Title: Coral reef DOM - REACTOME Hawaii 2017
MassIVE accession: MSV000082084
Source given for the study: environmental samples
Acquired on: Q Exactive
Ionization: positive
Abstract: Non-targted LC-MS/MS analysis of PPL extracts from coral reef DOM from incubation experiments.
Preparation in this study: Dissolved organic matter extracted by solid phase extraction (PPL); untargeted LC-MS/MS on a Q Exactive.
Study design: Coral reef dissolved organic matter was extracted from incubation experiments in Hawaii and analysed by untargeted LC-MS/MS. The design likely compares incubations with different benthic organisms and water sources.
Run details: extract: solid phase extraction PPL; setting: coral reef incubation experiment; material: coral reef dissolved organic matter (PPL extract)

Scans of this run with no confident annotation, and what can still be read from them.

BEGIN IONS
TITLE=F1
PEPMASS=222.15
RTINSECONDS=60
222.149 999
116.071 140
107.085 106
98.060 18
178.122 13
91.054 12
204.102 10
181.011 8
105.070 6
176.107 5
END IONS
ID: Fragments with one fitting formula: 116.071 C5H10NO2+, 107.085 C8H11+, 98.060 C5H8NO+, 91.054 C7H7+. No formula scored well. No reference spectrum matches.

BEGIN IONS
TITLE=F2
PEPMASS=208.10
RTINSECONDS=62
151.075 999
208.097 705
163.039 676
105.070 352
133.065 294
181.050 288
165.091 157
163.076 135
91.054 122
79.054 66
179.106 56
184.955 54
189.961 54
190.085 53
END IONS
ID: No formula scored well. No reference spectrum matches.

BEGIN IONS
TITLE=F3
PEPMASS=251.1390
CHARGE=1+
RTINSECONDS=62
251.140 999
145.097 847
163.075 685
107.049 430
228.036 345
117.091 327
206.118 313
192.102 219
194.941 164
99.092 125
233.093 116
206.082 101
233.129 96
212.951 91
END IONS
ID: Fragments with one fitting formula: 145.097 C6H13N2O2+, 117.091 C6H13O2+, 107.049 C7H7O+, 99.092 C5H11N2+. No formula scored well. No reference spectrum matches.
